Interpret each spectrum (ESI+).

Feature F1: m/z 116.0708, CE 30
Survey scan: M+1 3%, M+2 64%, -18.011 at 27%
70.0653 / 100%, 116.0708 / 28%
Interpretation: Ion C5H10NO2+, likely [M+H]+ of C5H9NO2; structure open. Class: Carboxylic acids and derivatives. This scan alone may not settle the call. Observed at 491 s.
Candidates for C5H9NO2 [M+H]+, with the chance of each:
Proline, O=C(O)C1CCCN1, p=0.32
Allylglycine, C=CCC(N)C(=O)O, p=0.03
none of these, p=0.65
Assigned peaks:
116.0708 = C5H10NO2+ precursor
70.0653 = C4H8N+ (CH2O2 lost)

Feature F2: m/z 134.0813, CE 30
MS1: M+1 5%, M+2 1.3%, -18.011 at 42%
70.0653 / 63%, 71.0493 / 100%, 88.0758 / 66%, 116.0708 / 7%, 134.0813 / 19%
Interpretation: Likely NC(CCCO)C(=O)O (C5H11NO3, [M+H]+). Observed at 492 s.
Candidates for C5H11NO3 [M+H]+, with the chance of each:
NC(CCCO)C(=O)O, p=0.74
none of these, p=0.26
Assigned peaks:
134.0813 = C5H12NO3+ precursor
116.0708 = C5H10NO2+ (H2O lost)
88.0758 = C4H10NO+ (CH2O2 lost)
71.0493 = C4H7O+ (CH5NO2 lost)
70.0653 = C4H8N+ (CH2O2 + H2O lost)

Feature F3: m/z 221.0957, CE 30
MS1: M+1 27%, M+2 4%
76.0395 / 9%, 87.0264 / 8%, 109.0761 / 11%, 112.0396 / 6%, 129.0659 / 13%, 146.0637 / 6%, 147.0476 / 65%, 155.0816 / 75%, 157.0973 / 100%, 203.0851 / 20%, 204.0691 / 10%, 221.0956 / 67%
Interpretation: Losses from the precursor: H2O to 203.0851. Low-mass fragments fit 157.0973 C7H13N2O2+, 129.0659 C5H9N2O2+, 76.0395 C2H6NO2+. Observed at 492 s.

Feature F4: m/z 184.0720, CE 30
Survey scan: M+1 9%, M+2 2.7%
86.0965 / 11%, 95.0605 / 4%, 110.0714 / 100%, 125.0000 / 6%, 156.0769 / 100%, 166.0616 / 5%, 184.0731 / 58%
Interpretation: Likely 2-formamido-3-(1H-imidazol-5-yl)propanoic acid, O=CNC(Cc1cnc[nH]1)C(=O)O (C7H9N3O3, [M+H]+). Observed at 493 s.
Candidates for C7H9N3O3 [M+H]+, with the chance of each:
2-formamido-3-(1H-imidazol-5-yl)propanoic acid, O=CNC(Cc1cnc[nH]1)C(=O)O, p=0.75
none of these, p=0.25
Assigned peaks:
184.0731 = C7H10N3O3+ precursor
166.0616 = C7H8N3O2+ (H2O lost)
156.0769 = C6H10N3O2+ (CO lost)
110.0714 = C5H8N3+ histidine immonium
95.0605 = C5H7N2+ (C2H3NO3 lost)

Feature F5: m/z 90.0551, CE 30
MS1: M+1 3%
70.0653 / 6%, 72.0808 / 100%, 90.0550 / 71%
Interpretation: Composition C3H8NO2+; not identified further. Observed at 491 s.

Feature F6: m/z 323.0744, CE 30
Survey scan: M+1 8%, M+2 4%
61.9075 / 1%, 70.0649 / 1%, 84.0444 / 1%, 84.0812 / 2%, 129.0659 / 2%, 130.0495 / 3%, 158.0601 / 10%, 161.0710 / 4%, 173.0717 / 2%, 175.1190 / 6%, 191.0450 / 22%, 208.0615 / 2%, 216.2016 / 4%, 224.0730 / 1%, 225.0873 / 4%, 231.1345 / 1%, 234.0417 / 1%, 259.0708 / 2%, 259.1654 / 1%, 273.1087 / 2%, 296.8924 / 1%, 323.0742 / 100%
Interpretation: Composition C10H20KO9+; not identified further. This ion alone may not settle the call. Observed at 486 s.

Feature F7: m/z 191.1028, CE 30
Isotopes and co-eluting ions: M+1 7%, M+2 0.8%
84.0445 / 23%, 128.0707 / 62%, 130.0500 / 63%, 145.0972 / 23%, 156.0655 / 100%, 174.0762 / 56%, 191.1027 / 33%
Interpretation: Tentatively 5-amino-2-(2-hydroxyethylamino)-5-oxopentanoic acid, NC(=O)CCC(NCCO)C(=O)O (C7H14N2O4, [M+H]+). Observed at 487 s.
Candidates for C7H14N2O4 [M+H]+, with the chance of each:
5-amino-2-(2-hydroxyethylamino)-5-oxopentanoic acid, NC(=O)CCC(NCCO)C(=O)O, p=0.56
none of these, p=0.44
Assigned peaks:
191.1027 = C7H15N2O4+ precursor
174.0762 = C7H12NO4+ (NH3 lost)
156.0655 = C7H10NO3+ (H2O + NH3 lost)
145.0972 = C6H13N2O2+ (CH2O2 lost)
130.0500 = C5H8NO3+ (C2H7NO lost)
128.0707 = C6H10NO2+ (CH5NO2 lost)
84.0445 = C4H6NO+

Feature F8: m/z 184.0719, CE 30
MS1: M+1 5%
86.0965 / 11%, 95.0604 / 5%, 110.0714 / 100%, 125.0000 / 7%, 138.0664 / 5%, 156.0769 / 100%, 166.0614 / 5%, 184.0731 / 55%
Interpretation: Likely 2-formamido-3-(1H-imidazol-5-yl)propanoic acid, O=CNC(Cc1cnc[nH]1)C(=O)O (C7H9N3O3, [M+H]+). Observed at 490 s.
Candidates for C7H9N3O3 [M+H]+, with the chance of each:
2-formamido-3-(1H-imidazol-5-yl)propanoic acid, O=CNC(Cc1cnc[nH]1)C(=O)O, p=0.75
none of these, p=0.25
Assigned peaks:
184.0731 = C7H10N3O3+ precursor
166.0614 = C7H8N3O2+ (H2O lost)
156.0769 = C6H10N3O2+ (CO lost)
138.0664 = C6H8N3O+ (CH2O2 lost)
110.0714 = C5H8N3+ histidine immonium
95.0604 = C5H7N2+ (C2H3NO3 lost)

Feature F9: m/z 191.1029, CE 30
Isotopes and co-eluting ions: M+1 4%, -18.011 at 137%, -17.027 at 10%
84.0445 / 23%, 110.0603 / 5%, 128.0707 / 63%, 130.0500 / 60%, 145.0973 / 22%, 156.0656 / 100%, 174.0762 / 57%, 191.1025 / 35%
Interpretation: Tentatively 5-amino-2-(2-hydroxyethylamino)-5-oxopentanoic acid, NC(=O)CCC(NCCO)C(=O)O (C7H14N2O4, [M+H]+). Observed at 491 s.
Candidates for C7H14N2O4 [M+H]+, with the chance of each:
5-amino-2-(2-hydroxyethylamino)-5-oxopentanoic acid, NC(=O)CCC(NCCO)C(=O)O, p=0.56
none of these, p=0.44
Assigned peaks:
191.1025 = C7H15N2O4+ precursor
174.0762 = C7H12NO4+ (NH3 lost)
156.0656 = C7H10NO3+ (H2O + NH3 lost)
145.0973 = C6H13N2O2+ (CH2O2 lost)
130.0500 = C5H8NO3+ (C2H7NO lost)
128.0707 = C6H10NO2+ (CH5NO2 lost)
110.0603 = C6H8NO+ (CH7NO3 lost)
84.0445 = C4H6NO+

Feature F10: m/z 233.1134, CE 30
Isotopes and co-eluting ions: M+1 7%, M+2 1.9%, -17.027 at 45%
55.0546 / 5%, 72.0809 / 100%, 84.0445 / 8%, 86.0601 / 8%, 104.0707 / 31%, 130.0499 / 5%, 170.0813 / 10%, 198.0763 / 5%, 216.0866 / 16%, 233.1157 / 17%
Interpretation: Ion C9H17N2O5+, likely [M+H]+ of C9H16N2O5; structure open. Class: Carboxylic acids and derivatives. This scan alone may not settle the call. Observed at 494 s.
Candidates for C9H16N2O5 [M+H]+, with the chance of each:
gamma-Glutamyl-GABA, NC(CCC(=O)NCCCC(=O)O)C(=O)O, p=0.31
none of these, p=0.69
Assigned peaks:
233.1157 = C9H17N2O5+ precursor
216.0866 = C9H14NO5+ (NH3 lost)
198.0763 = C9H12NO4+ (H2O + NH3 lost)
170.0813 = C8H12NO3+ (CH5NO2 lost)
130.0499 = C5H8NO3+
104.0707 = C4H10NO2+
86.0601 = C4H8NO+
84.0445 = C4H6NO+
72.0809 = C4H10N+
55.0546 = C4H7+

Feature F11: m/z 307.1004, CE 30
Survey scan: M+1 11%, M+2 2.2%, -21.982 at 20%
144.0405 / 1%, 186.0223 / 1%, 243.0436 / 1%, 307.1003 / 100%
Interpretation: Composition C10H20NaO9+; not identified further. This ion alone may not settle the call. Observed at 485 s.

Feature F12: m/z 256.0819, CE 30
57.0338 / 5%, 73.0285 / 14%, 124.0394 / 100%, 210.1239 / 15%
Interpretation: Likely ribosylnicotinic acid, O=C([O-])c1ccc[n+](C2OC(CO)C(O)C2O)c1 (C11H13NO6, [M+H]+). The spectrum may be mixed. Observed at 493 s.
Candidates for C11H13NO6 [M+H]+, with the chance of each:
ribosylnicotinic acid, O=C([O-])c1ccc[n+](C2OC(CO)C(O)C2O)c1, p=0.75
O=C([O-])c1ccc[n+](C2OCC(O)C(O)C2O)c1, p=0.10
none of these, p=0.15
Assigned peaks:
124.0394 = C6H6NO2+ from *[n+]1cccc(C(=O)[O-])c1
73.0285 = C3H5O2+
57.0338 = C3H5O+

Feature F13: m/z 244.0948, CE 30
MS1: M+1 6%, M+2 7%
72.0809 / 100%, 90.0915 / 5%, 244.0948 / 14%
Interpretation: Tentatively CN(C)CCOP(=O)(O)OCC(O)CO (C7H18NO6P, [M+H]+). Observed at 494 s.
Candidates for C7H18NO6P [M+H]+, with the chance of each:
CN(C)CCOP(=O)(O)OCC(O)CO, p=0.53
none of these, p=0.47
Assigned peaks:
244.0948 = C7H19NO6P+ precursor
90.0915 = C4H12NO+
72.0809 = C4H10N+

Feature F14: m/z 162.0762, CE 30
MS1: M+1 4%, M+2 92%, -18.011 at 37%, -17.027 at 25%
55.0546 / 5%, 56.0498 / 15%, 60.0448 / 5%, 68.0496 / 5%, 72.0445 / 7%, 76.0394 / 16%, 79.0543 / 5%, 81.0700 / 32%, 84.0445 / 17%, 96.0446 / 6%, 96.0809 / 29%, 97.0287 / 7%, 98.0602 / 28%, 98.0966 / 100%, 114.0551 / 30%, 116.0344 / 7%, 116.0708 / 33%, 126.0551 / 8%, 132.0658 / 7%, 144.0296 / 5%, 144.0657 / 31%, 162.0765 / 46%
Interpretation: Composition C6H12NO4+; not identified further. Observed at 490 s.
Assigned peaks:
162.0765 = C6H12NO4+ precursor
144.0657 = C6H10NO3+ (H2O lost)
132.0658 = C5H10NO3+ (CH2O lost)
126.0551 = C6H8NO2+ (2 H2O lost)
116.0708 = C5H10NO2+ (CH2O2 lost)
116.0344 = C4H6NO3+ (C2H6O lost)
114.0551 = C5H8NO2+ (CH4O2 lost)
98.0602 = C5H8NO+ (CH2O2 + H2O lost)
97.0287 = C5H5O2+ (CH7NO2 lost)
96.0446 = C5H6NO+ (CH6O3 lost)
84.0445 = C4H6NO+ (C2H6O3 lost)
76.0394 = C2H6NO2+ (C4H6O2 lost)
72.0445 = C3H6NO+ (C3H6O3 lost)
68.0496 = C4H6N+ (C2H6O4 lost)
60.0448 = C2H6NO+
56.0498 = C3H6N+
55.0546 = C4H7+

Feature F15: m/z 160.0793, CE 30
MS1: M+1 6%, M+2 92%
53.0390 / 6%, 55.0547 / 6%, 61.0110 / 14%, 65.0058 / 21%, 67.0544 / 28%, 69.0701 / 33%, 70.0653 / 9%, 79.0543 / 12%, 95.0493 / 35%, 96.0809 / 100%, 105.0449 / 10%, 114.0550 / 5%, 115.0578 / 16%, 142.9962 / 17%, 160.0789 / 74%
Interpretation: Tentatively 6-methylsulfinylhexanenitrile, C[S+]([O-])CCCCCC#N (C7H13NOS, [M+H]+). Observed at 497 s.
Candidates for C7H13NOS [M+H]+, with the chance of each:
6-methylsulfinylhexanenitrile, C[S+]([O-])CCCCCC#N, p=0.51
6-(methylthio)hexanenitrile oxide, CSCCCCCC#[N+][O-], p=0.07
none of these, p=0.42
Assigned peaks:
160.0789 = C7H14NOS+ precursor
115.0578 = C6H11S+ (CH3NO lost)
96.0809 = C6H10N+ (CH4OS lost)
95.0493 = C6H7O+ (CH7NS lost)
79.0543 = C6H7+ (CH7NOS lost)
70.0653 = C4H8N+ (C3H6OS lost)
69.0701 = C5H9+ (C2H5NOS lost)
67.0544 = C5H7+ (C2H7NOS lost)
65.0058 = CH5OS+ (C6H9N lost)
61.0110 = C2H5S+ (C5H9NO lost)
55.0547 = C4H7+
53.0390 = C4H5+

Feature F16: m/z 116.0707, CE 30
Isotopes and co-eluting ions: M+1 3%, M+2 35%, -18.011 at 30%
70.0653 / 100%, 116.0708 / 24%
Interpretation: Likely Proline, O=C(O)C1CCCN1 (C5H9NO2, [M+H]+). Class: Carboxylic acids and derivatives. This scan alone may not settle the call. Observed at 488 s.
Candidates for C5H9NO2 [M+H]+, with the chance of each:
Proline, O=C(O)C1CCCN1, p=0.84
none of these, p=0.16
Assigned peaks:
116.0708 = C5H10NO2+ precursor
70.0653 = C4H8N+ pyrrolinium (proline/pyrrolidine immonium)

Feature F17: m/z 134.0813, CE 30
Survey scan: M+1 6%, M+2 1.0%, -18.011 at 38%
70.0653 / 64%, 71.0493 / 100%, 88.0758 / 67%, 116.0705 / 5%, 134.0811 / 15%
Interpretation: Likely NC(CCCO)C(=O)O (C5H11NO3, [M+H]+). Observed at 498 s.
Candidates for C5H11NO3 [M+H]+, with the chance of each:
NC(CCCO)C(=O)O, p=0.74
none of these, p=0.26
Assigned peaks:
134.0811 = C5H12NO3+ precursor
116.0705 = C5H10NO2+ (H2O lost)
88.0758 = C4H10NO+ (CH2O2 lost)
71.0493 = C4H7O+ (CH5NO2 lost)
70.0653 = C4H8N+ (CH2O2 + H2O lost)

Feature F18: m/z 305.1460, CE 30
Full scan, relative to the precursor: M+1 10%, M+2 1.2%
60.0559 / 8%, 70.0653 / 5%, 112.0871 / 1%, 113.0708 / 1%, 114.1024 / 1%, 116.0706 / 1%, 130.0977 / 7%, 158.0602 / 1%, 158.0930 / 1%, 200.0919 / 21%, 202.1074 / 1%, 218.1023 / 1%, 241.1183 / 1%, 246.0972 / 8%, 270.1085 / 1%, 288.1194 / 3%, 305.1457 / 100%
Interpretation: Tentatively Nopaline, N=C(N)NCCCC(NC(CCC(=O)O)C(=O)O)C(=O)O (C11H20N4O6, [M+H]+). Observed at 486 s.
Candidates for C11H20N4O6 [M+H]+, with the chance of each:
Nopaline, N=C(N)NCCCC(NC(CCC(=O)O)C(=O)O)C(=O)O, p=0.62
NNC=NCCCC(NC(CCC(=O)O)C(=O)O)C(=O)O, p=0.04
none of these, p=0.34
Assigned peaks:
305.1457 = C11H21N4O6+ precursor
288.1194 = C11H18N3O6+ (NH3 lost)
270.1085 = C11H16N3O5+ (H2O + NH3 lost)
246.0972 = C10H16NO6+ (CH5N3 lost)
218.1023 = C9H16NO5+ (C2H5N3O lost)
202.1074 = C9H16NO4+
200.0919 = C9H14NO4+
158.0930 = C6H12N3O2+
158.0602 = C10H8NO+
130.0977 = C5H12N3O+
116.0706 = C5H10NO2+
114.1024 = C5H12N3+
113.0708 = C5H9N2O+
112.0871 = C5H10N3+
70.0653 = C4H8N+

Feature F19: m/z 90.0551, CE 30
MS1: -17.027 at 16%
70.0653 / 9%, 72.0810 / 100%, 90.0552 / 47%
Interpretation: Composition C3H8NO2+; not identified further. May be an in-source fragment. Much of the strong signal is not assigned to this ion. Observed at 495 s.

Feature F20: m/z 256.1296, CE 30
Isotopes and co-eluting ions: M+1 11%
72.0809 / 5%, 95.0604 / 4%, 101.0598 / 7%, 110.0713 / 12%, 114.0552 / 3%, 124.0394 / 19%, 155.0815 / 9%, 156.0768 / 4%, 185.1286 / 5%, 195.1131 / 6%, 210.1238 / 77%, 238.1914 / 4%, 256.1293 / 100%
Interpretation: Tentatively CC(C)C(NC(Cc1cnc[nH]1)C(=O)O)C(=O)O (C11H17N3O4, [M+H]+). Class: Carboxylic acids and derivatives. Observed at 492 s.
Candidates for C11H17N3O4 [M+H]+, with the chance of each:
CC(C)C(NC(Cc1cnc[nH]1)C(=O)O)C(=O)O, p=0.65
CC(C)C(O)C(=O)NC(Cc1cnc[nH]1)C(=O)O (in silico), p=0.03
none of these, p=0.32
Assigned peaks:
256.1293 = C11H18N3O4+ precursor
210.1238 = C10H16N3O2+ (CH2O2 lost)
195.1131 = C10H15N2O2+ (CH3NO2 lost)
185.1286 = C9H17N2O2+ (C2HNO2 lost)
156.0768 = C6H10N3O2+
155.0815 = C7H11N2O2+
124.0394 = C6H6NO2+
114.0552 = C5H8NO2+
110.0713 = C5H8N3+
101.0598 = C5H9O2+
95.0604 = C5H7N2+
72.0809 = C4H10N+

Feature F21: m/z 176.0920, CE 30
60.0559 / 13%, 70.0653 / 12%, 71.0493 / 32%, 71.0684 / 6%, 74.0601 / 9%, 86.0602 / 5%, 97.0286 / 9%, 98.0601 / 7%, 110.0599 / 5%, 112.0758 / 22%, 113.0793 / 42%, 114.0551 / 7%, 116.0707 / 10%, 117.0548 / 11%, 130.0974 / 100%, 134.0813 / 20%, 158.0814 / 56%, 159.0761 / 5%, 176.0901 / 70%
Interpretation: Composition C7H14NO4+; not identified further. The spectrum may be mixed. Observed at 485 s.

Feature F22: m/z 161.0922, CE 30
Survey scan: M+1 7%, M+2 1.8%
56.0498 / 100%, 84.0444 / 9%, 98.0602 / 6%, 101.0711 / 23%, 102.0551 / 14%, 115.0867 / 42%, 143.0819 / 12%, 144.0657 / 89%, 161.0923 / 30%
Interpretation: Tentatively 4-Acetamido-2-aminobutanoic acid, CC(=O)NCCC(N)C(=O)O (C6H12N2O3, [M+H]+). Observed at 484 s.
Candidates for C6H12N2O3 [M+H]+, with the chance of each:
4-Acetamido-2-aminobutanoic acid, CC(=O)NCCC(N)C(=O)O, p=0.64
2-acetamido-4-aminobutanoic acid, CC(=O)NC(CCN)C(=O)O, p=0.08
none of these, p=0.28
Assigned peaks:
161.0923 = C6H13N2O3+ precursor
144.0657 = C6H10NO3+ (NH3 lost)
143.0819 = C6H11N2O2+ (H2O lost)
115.0867 = C5H11N2O+ (CH2O2 lost)
102.0551 = C4H8NO2+ (C2H5NO lost)
101.0711 = C4H9N2O+ (C2H4O2 lost)
98.0602 = C5H8NO+ (CH5NO2 lost)
84.0444 = C4H6NO+ (C2H7NO2 lost)
56.0498 = C3H6N+

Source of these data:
Sample origin: Arabidopsis thaliana
Instrument: Thermo Q Exactive HF hybrid Orbitrap
Method: HILIC amide, positive mode
Material: plant tissue
Data set: Arabidopsis Nit1 knockout metabolomics
Repository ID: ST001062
